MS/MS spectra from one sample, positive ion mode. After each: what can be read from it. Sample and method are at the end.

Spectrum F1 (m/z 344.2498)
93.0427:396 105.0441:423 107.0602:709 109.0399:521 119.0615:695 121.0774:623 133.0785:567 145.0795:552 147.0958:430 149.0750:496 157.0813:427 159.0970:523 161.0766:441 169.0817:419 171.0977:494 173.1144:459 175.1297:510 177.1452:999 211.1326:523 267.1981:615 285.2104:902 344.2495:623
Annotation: Fragments with one fitting formula: 109.0399 C5H5N2O+, 107.0602 C6H7N2+. It comes off at 5.6 min.

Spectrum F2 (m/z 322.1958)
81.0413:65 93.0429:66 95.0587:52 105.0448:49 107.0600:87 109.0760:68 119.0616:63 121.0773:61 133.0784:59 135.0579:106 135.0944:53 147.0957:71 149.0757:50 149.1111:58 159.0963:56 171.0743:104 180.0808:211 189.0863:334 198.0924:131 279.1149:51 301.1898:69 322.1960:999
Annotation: Fragments with one fitting formula: 109.0760 C6H9N2+, 107.0600 C6H7N2+, 105.0448 C6H5N2+. It comes off at 5.6 min.

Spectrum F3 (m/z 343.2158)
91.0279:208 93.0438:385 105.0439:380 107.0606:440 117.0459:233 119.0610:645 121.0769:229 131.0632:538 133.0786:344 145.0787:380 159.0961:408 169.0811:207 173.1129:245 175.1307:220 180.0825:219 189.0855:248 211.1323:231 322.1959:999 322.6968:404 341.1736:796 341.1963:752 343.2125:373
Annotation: Fragments with one fitting formula: 119.0610 C7H7N2+, 107.0606 C6H7N2+. It comes off at 5.7 min.

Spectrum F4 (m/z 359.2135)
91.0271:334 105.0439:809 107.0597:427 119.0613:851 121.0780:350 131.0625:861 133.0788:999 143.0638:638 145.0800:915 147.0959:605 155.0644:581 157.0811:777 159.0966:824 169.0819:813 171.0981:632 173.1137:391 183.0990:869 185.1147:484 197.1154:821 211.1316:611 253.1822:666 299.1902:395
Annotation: Unknown. It comes off at 5.7 min.

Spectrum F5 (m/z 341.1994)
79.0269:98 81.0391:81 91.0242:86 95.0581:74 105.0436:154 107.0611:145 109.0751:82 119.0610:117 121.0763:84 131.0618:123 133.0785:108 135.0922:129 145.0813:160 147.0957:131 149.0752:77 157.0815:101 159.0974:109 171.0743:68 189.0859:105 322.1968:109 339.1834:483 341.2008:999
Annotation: Fragments with one fitting formula: 135.0922 C8H11N2+, 121.0763 C7H9N2+, 119.0610 C7H7N2+. It comes off at 5.8 min.

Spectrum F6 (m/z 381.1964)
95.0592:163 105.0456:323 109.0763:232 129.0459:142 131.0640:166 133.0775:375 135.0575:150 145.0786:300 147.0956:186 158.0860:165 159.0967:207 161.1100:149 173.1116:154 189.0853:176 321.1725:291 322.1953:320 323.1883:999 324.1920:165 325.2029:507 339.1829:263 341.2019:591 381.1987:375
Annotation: Fragments with one fitting formula: 109.0763 C6H9N2+. It comes off at 5.8 min.

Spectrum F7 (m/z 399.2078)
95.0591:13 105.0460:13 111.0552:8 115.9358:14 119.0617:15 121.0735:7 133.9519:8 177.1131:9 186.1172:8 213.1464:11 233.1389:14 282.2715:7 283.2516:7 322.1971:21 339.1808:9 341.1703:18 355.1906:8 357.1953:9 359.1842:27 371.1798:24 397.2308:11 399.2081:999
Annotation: Mass differences fit C2H2O to 357.1953. Fragments with one fitting formula: 111.0552 C5H7N2O+. It comes off at 5.8 min.

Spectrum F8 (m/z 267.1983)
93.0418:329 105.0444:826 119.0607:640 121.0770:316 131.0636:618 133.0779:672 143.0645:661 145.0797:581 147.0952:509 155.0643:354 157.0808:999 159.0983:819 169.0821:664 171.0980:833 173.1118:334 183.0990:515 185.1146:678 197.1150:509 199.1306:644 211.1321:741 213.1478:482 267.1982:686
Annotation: No confident match or formula. It comes off at 5.8 min.

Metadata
Source: Sarcophyton glaucum
Instrument: maXis
Latitude and longitude as deposited: 7.18 N, 134.36 E
Material: soft coral tissue, dried
Extract: dichloromethane-methanol (1:1)
Genotype: clade F
Method: C18 reverse phase, ESI positive, maXis
Data set: Sarcophyton coral samples from Palau
Tags: coral
MassIVE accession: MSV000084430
